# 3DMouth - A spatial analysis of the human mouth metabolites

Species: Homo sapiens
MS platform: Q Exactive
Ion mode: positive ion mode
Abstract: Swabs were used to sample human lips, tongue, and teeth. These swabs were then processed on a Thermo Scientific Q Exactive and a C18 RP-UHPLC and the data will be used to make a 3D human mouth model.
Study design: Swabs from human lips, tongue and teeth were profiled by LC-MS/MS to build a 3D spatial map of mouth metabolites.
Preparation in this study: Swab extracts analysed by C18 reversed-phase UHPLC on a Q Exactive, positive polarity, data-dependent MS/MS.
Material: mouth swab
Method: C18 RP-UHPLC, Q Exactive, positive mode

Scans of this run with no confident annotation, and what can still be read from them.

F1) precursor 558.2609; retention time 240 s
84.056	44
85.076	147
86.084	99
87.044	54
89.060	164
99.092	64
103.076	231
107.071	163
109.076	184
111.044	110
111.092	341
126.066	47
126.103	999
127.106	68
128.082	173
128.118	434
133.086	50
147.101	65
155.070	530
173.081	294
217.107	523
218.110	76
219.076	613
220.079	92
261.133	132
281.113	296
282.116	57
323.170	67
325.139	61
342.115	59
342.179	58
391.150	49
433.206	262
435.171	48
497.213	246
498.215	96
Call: Fragments with one fitting formula: 111.092 C6H11N2+, 109.076 C6H9N2+, 107.071 C4H11O3+, 99.092 C5H11N2+, 89.060 C4H9O2+, 87.044 C4H7O2+, 85.076 C4H9N2+. Often a marker: 89.060 (polyethylene glycol unit); isomers are possible.

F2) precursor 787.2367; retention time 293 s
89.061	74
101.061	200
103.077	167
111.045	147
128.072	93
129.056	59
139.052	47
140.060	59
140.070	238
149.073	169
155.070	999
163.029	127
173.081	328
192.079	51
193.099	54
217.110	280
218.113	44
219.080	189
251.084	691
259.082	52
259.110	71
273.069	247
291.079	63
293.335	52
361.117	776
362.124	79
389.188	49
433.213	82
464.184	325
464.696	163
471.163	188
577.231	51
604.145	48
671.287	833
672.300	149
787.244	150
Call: Fragments with one fitting formula: 129.056 C6H9O3+, 111.045 C6H7O2+, 89.061 C4H9O2+.

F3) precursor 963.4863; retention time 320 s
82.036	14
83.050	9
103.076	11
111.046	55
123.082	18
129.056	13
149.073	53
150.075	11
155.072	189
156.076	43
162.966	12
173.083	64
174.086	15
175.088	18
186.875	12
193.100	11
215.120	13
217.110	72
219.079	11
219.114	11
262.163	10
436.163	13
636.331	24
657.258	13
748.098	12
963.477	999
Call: Fragments with one fitting formula: 129.056 C6H9O3+, 123.082 C8H11O+, 103.076 C5H11O2+.

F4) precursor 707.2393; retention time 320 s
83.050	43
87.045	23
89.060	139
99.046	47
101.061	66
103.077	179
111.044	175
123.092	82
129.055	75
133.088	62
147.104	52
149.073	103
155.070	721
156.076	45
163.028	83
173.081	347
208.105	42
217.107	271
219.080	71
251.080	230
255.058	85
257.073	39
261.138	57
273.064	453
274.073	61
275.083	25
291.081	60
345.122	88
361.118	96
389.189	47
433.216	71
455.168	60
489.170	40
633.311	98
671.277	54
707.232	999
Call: Fragments with one fitting formula: 123.092 C7H11N2+, 89.060 C4H9O2+, 83.050 C5H7O+. Often a marker: 89.060 (polyethylene glycol unit); isomers are possible.

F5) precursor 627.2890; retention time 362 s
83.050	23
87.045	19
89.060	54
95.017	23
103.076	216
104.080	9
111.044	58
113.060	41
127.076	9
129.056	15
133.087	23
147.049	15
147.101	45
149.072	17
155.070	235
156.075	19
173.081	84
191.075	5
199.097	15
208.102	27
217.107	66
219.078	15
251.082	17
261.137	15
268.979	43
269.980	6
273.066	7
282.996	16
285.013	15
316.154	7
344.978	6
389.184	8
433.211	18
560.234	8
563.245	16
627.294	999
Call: Fragments with one fitting formula: 129.056 C6H9O3+, 89.060 C4H9O2+, 87.045 C4H7O2+, 83.050 C5H7O+. Often a marker: 89.060 (polyethylene glycol unit); isomers are possible.
